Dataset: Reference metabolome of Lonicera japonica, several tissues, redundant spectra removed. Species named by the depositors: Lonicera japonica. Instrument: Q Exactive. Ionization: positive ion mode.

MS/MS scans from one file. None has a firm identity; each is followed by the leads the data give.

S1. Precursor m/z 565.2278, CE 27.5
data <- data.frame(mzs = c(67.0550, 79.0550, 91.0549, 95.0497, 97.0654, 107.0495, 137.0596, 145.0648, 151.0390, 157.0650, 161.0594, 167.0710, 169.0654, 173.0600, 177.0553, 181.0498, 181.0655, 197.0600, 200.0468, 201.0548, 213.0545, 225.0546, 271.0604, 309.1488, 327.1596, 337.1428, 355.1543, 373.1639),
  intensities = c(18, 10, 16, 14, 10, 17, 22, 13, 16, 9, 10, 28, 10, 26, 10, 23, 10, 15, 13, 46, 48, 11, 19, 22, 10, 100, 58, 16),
  label = c("C5H7+", "C6H7+", "C7H7+", "C6H7O+", "C6H9O+", "C7H7O+", "C8H9O2+", "C10H9O+", "C8H7O3+", "C11H9O+", "C10H9O2+", "C9H11O3+", "C12H9O+", "C11H9O2+", "C10H9O3+", "C9H9O4+", "C13H9O+", "C13H9O2+", "C12H8O3+•", "C12H9O3+", "C13H9O3+", "C14H9O3+", "C15H11O5+", "C20H21O3+", "C20H23O4+", NA, "C21H23O5+", NA))
ID: Ion C28H37O12+, likely [M+H]+ of C28H36O12; structure open.

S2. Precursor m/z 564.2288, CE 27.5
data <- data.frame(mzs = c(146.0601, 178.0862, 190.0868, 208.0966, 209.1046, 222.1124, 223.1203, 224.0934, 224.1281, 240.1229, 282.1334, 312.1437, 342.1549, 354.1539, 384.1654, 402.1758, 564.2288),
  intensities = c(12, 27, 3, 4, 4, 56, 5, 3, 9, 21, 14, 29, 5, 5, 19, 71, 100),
  label = c("C9H8NO+", "C10H12NO2+", "C11H12NO2+", "C11H14NO3+", NA, "C12H16NO3+", NA, NA, "C12H18NO3+", "C12H18NO4+", "C14H20NO5+", NA, "C16H24NO7+", NA, "C18H26NO8+", "C18H28NO9+", "C24H38NO14+ precursor"))
ID: Ion formula probably C24H38NO14+.

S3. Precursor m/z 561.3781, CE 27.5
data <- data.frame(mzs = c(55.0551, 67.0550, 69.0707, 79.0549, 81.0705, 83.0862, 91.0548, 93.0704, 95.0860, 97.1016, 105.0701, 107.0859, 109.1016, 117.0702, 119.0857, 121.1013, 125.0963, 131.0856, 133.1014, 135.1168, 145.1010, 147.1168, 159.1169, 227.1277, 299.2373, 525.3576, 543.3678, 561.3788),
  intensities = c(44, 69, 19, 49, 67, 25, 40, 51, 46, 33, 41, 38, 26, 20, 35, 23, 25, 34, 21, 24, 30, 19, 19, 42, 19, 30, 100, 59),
  label = c("C4H7+", "C5H7+", "C5H9+", "C6H7+", "C6H9+", "C6H11+", "C7H7+", "C7H9+", "C7H11+", "C7H13+", "C8H9+", "C8H11+", "C8H13+", "C9H9+", "C9H11+", "C9H13+", "C8H13O+", "C10H11+", "C10H13+", "C10H15+", "C11H13+", "C11H15+", "C12H15+", "C12H19O4+", "C21H31O+", "C33H49O5+ (loss of 2 H2O)", "C33H51O6+ (loss of H2O)", "C33H53O7+ precursor"))
ID: Ion C33H53O7+, likely [M+H]+ of C33H52O7; structure open.

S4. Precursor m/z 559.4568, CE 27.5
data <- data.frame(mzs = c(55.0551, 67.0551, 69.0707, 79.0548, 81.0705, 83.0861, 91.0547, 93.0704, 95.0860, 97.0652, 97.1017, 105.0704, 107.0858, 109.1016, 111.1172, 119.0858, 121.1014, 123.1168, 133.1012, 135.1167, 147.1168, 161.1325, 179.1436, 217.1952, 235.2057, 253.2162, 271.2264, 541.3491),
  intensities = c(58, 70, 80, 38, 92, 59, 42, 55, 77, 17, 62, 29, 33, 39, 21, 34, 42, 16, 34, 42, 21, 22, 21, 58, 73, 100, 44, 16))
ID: Fragments with one fitting formula: 161.1325 C12H17+, 147.1168 C11H15+, 135.1167 C10H15+, 133.1012 C10H13+, 123.1168 C9H15+, 121.1014 C9H13+, 119.0858 C9H11+, 111.1172 C8H15+, 109.1016 C8H13+, 107.0858 C8H11+, 105.0704 C8H9+, 97.1017 C7H13+, 97.0652 C6H9O+, 95.0860 C7H11+, 93.0704 C7H9+, 91.0547 C7H7+, 83.0861 C6H11+, 81.0705 C6H9+, 79.0548 C6H7+. No confident formula. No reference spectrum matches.

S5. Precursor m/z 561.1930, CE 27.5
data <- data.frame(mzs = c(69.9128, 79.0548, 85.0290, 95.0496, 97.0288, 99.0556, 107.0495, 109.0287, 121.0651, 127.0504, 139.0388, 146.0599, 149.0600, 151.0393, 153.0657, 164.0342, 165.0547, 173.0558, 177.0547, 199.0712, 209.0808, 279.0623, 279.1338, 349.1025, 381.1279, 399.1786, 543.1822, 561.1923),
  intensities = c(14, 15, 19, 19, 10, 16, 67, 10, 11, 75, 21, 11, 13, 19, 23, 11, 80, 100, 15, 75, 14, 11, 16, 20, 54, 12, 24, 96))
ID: Fragments with one fitting formula: 173.0558 C6H9N2O4+, 164.0342 C8H6NO3+, 153.0657 C7H9N2O2+, 146.0599 C9H8NO+, 139.0388 C7H7O3+, 127.0504 C5H7N2O2+, 121.0651 C8H9O+, 109.0287 C6H5O2+, 107.0495 C7H7O+, 99.0556 C4H7N2O+, 97.0288 C5H5O2+, 95.0496 C6H7O+, 85.0290 C4H5O2+, 79.0548 C6H7+. Tentative formulas, best first: C23H33N2O14+ 0.50. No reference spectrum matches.

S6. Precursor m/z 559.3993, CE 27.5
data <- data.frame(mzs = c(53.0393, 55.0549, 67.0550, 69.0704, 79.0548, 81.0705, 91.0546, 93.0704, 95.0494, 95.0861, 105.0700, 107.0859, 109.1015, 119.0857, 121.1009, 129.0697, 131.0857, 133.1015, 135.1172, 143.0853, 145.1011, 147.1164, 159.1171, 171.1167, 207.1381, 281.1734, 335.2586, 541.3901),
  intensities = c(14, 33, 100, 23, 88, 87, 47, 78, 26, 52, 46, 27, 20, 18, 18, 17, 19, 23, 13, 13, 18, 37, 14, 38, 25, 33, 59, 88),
  label = c("C4H5+", "C4H7+", "C5H7+", "C5H9+", "C6H7+", "C6H9+", "C7H7+", "C7H9+", "C6H7O+", "C7H11+", "C8H9+", "C8H11+", "C8H13+", "C9H11+", "C9H13+", "C10H9+", "C10H11+", "C10H13+", "C10H15+", "C11H11+", "C11H13+", "C11H15+", "C12H15+", "C13H15+", "C13H19O2+", NA, "C21H35O3+", "C34H53O5+ (loss of H2O)"))
ID: Ion formula probably C34H55O6+.

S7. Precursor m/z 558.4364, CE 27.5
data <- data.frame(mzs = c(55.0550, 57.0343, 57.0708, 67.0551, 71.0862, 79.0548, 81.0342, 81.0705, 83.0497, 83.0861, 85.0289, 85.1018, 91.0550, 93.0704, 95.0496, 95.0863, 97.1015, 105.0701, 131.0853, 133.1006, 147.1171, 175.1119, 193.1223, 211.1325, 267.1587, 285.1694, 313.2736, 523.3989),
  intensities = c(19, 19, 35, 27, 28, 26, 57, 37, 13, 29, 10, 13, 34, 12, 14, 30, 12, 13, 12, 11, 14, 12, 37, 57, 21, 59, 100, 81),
  label = c("C4H7+", "C3H5O+", "C4H9+", "C5H7+", "C5H11+", "C6H7+", "C5H5O+", "C6H9+", "C5H7O+", "C6H11+", "C4H5O2+", "C6H13+", "C7H7+", "C7H9+", "C6H7O+", "C7H11+", "C7H13+", "C8H9+", "C10H11+", "C10H13+", "C11H15+", "C12H15O+", "C12H17O2+", "C12H19O3+", "C15H23O4+", "C15H25O5+", "C19H37O3+", "C31H55O6+ (loss of H2O + NH3)"))
ID: Ion formula probably C31H60NO7+.

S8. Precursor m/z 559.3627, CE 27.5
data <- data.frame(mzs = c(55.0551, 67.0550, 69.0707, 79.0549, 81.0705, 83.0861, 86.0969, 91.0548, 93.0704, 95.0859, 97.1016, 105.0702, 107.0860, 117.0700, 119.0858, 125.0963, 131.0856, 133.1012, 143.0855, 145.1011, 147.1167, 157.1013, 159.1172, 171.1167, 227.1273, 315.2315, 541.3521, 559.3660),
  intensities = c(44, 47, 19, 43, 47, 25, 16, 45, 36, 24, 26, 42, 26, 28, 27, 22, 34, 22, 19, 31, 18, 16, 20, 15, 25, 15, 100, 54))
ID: Fragments with one fitting formula: 171.1167 C13H15+, 159.1172 C12H15+, 157.1013 C12H13+, 147.1167 C11H15+, 145.1011 C11H13+, 143.0855 C11H11+, 133.1012 C10H13+, 131.0856 C10H11+, 125.0963 C8H13O+, 119.0858 C9H11+, 117.0700 C9H9+, 107.0860 C8H11+, 105.0702 C8H9+, 97.1016 C7H13+, 95.0859 C7H11+, 93.0704 C7H9+, 91.0548 C7H7+, 86.0969 C5H12N+, 83.0861 C6H11+, 81.0705 C6H9+, 79.0549 C6H7+. No confident formula. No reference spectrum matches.

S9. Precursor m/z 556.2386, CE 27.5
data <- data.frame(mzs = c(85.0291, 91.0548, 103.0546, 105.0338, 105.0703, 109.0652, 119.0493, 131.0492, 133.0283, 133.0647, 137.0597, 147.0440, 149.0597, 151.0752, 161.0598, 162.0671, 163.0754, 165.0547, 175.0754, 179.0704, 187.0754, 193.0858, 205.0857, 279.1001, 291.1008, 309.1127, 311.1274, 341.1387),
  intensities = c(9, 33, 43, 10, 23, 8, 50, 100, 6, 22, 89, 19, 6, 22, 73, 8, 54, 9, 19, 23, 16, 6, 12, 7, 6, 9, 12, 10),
  label = c("C4H5O2+", "C7H7+", "C8H7+", "C7H5O+", "C8H9+", "C7H9O+", "C8H7O+", "C9H7O+", "C8H5O2+", "C9H9O+", "C8H9O2+", "C9H7O2+", "C9H9O2+", "C9H11O2+", "C10H9O2+", NA, "C10H11O2+", "C9H9O3+", "C11H11O2+", "C10H11O3+", "C12H11O2+", "C11H13O3+", "C12H13O3+", NA, NA, NA, NA, NA))
ID: Tentatively COc1cc(C(OC2OC(CO)C(O)C(O)C2O)C(CO)Oc2ccc(C=CCO)cc2OC)ccc1O or a related isomer (C26H34O12, [M+NH4]+).
Ranked candidates for C26H34O12 [M+NH4]+: Citrusin A, COc1cc(C=CCO)ccc1OC(CO)C(O)c1ccc(OC2OC(CO)C(O)C(O)C2O)c(OC)c1, p=30% | COc1ccc(C(OC2OC(CO)C(O)C(O)C2O)C(CO)Oc2ccc(C=CCO)cc2OC)cc1O, p=13% | COc1cc(C(OC2OC(CO)C(O)C(O)C2O)C(CO)Oc2ccc(C=CCO)cc2OC)ccc1O, p=11% | COc1cc(C(O)C(CO)Oc2ccc(C=CCOC3OC(CO)C(O)C(O)C3O)cc2OC)ccc1O, p=7% | COc1cc(C(O)C(COC2OC(CO)C(O)C(O)C2O)Oc2ccc(C=CCO)cc2OC)ccc1O, p=7% | other, p=32%

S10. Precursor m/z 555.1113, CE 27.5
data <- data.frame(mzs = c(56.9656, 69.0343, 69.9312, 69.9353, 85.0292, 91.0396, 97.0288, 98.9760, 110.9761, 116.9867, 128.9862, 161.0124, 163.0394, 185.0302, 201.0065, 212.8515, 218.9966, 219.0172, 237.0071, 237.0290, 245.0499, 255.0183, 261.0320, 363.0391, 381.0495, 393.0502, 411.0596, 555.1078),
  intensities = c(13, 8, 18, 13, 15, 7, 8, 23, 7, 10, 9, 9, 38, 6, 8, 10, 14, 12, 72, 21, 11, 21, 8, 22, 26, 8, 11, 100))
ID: Fragments with one fitting formula: 97.0288 C5H5O2+, 91.0396 C3H7O3+. No confident formula. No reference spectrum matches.

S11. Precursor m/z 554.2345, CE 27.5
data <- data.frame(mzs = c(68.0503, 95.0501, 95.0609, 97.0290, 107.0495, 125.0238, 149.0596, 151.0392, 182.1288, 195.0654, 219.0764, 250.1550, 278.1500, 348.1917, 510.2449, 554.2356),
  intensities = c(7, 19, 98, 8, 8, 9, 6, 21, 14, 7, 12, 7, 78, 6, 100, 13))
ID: Precursor loses CO2 to 510.2449. Fragments with one fitting formula: 125.0238 C6H5O3+, 107.0495 C7H7O+, 97.0290 C5H5O2+, 95.0609 C5H7N2+. Tentative formulas, best first: C25H36N3O11+ 0.12. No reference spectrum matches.

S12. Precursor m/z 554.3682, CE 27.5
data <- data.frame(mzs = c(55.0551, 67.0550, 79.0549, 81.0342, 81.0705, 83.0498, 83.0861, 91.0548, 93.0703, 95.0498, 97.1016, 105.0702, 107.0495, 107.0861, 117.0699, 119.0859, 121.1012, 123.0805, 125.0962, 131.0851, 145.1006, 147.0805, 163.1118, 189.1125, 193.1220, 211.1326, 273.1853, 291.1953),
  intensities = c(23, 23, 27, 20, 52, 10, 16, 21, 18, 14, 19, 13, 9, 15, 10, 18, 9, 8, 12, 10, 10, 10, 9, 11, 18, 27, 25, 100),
  label = c("C4H7+", "C5H7+", "C6H7+", "C5H5O+", "C6H9+", "C5H7O+", "C6H11+", "C7H7+", "C7H9+", "C6H7O+", "C7H13+", "C8H9+", "C7H7O+", "C8H11+", "C9H9+", "C9H11+", "C9H13+", "C8H11O+", "C8H13O+", "C10H11+", "C11H13+", "C10H11O+", "C11H15O+", "C9H17O4+", "C12H17O2+", "C12H19O3+", "C18H25O2+", "C18H27O3+"))
ID: Ion C30H52NO8+, likely [M+NH4]+ of C30H48O8; structure open.

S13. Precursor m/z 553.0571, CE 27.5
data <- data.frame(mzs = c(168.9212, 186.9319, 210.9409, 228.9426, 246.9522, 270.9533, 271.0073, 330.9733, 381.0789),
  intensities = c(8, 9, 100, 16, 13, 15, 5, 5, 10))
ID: Reads as inorganic or metal-containing ion.

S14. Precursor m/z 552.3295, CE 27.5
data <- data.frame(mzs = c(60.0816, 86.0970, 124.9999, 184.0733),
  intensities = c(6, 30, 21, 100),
  label = c("C3H10N+", "C5H12N+", "C2H6O4P+", "C5H15NO4P+"))
ID: Tentatively the lipid PC 18:1;O (C26H50NO9P, [M+H]+).

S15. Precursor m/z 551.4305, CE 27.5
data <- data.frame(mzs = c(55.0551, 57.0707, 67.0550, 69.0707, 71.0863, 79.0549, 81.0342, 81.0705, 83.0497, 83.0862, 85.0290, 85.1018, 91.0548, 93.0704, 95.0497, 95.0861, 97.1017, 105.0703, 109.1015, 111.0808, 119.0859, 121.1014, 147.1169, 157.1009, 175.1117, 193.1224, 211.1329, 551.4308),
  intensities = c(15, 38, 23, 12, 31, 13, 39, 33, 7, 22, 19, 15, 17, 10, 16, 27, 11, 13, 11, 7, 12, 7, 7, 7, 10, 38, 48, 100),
  label = c("C4H7+", "C4H9+", "C5H7+", "C5H9+", "C5H11+", "C6H7+", "C5H5O+", "C6H9+", "C5H7O+", "C6H11+", "C4H5O2+", "C6H13+", "C7H7+", "C7H9+", "C6H7O+", "C7H11+", "C7H13+", "C8H9+", "C8H13+", "C7H11O+", "C9H11+", "C9H13+", "C11H15+", "C12H13+", "C12H15O+", "C12H17O2+", "C12H19O3+", "C33H59O6+ precursor"))
ID: Ion formula probably C33H59O6+.

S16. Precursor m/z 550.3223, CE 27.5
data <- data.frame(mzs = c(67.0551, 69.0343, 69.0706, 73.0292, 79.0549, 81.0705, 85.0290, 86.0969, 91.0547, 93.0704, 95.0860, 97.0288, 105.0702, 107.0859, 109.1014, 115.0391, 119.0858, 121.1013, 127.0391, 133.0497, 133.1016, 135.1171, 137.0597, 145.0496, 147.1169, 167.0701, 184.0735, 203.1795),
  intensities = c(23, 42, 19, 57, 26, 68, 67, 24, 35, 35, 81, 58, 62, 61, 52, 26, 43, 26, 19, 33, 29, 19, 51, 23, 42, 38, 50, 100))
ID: Tentative formulas, best first: C26H48NO11+ 0.79. If C26H48NO11+: fragment formulas: 203.1795 C15H23+, 167.0701 C9H11O3+, 147.1169 C11H15+, 145.0496 C6H9O4+, 137.0597 C8H9O2+, 135.1171 C10H15+, 133.1016 C10H13+, 133.0497 C5H9O4+, 127.0391 C6H7O3+, 121.1013 C9H13+, 119.0858 C9H11+, 115.0391 C5H7O3+, 109.1014 C8H13+, 107.0859 C8H11+, 105.0702 C8H9+, 97.0288 C5H5O2+, 95.0860 C7H11+, 93.0704 C7H9+, 91.0547 C7H7+, 85.0290 C4H5O2+, 81.0705 C6H9+, 79.0549 C6H7+, 73.0292 C3H5O2+, 69.0706 C5H9+, 69.0343 C4H5O+, 67.0551 C5H7+. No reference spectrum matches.

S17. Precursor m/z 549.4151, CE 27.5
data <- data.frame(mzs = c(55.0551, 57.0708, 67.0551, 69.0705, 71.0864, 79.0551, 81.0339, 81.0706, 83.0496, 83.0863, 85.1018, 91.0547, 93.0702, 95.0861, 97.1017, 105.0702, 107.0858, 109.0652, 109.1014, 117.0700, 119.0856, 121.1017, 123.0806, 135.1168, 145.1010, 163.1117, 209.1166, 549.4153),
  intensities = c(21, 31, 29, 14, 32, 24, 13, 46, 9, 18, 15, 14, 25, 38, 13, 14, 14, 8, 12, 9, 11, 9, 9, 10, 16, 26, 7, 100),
  label = c("C4H7+", "C4H9+", "C5H7+", "C5H9+", "C5H11+", "C6H7+", "C5H5O+", "C6H9+", "C5H7O+", "C6H11+", "C6H13+", "C7H7+", "C7H9+", "C7H11+", "C7H13+", "C8H9+", "C8H11+", "C7H9O+", "C8H13+", "C9H9+", "C9H11+", "C9H13+", "C8H11O+", "C10H15+", "C11H13+", "C11H15O+", NA, "C33H57O6+ precursor"))
ID: Ion formula probably C33H57O6+. The call may need more than this one scan.

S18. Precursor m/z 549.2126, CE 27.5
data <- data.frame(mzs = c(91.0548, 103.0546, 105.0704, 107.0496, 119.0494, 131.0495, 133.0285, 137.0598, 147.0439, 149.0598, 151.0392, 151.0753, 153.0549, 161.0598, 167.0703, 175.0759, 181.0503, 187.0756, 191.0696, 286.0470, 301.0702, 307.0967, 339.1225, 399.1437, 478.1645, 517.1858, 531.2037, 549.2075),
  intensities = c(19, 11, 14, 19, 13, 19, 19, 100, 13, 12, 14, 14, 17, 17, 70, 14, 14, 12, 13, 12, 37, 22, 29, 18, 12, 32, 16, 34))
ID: Precursor loses H2O to 531.2037. Fragments with one fitting formula: 153.0549 C8H9O3+, 107.0496 C7H7O+, 105.0704 C8H9+, 103.0546 C8H7+, 91.0548 C7H7+. No confident formula. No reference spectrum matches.

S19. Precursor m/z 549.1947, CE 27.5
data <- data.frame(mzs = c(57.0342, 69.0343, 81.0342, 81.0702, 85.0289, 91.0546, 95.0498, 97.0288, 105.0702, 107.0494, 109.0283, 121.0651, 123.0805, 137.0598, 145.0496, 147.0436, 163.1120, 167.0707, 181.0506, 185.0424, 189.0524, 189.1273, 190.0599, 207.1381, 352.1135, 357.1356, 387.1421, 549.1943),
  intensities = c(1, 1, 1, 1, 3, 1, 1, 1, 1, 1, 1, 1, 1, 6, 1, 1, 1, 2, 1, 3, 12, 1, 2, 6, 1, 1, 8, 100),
  label = c("C3H5O+", "C4H5O+", "C5H5O+", "C6H9+", "C4H5O2+", "C7H7+", "C6H7O+", "C5H5O2+", "C8H9+", "C7H7O+", "C6H5O2+", "C8H9O+", "C8H11O+", "C8H9O2+", "C6H9O4+", "C9H7O2+", "C11H15O+", "C9H11O3+", "C9H9O4+", "C6H10NaO5+", "C9H10NaO3+", "C13H17O+", "C9H11NaO3+•", "C13H19O2+", NA, NA, "C19H24NaO7+", "C25H34NaO12+ precursor"))
ID: Ion formula probably C25H34NaO12+.
